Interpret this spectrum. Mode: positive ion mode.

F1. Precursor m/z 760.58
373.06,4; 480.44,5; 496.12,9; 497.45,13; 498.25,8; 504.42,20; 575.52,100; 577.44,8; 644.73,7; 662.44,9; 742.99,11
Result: Best ion formula, uncertain: C42H83NO8P+. Retention 42.9 min. CE 35.

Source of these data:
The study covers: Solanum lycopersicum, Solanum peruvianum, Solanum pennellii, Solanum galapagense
Acquired on: LTQ-FT (Thermo Fisher Scientific)
Sample metadata: tissue: fruit; cultivar: Furikoma; organism: Solanum lycopersicum
Dataset: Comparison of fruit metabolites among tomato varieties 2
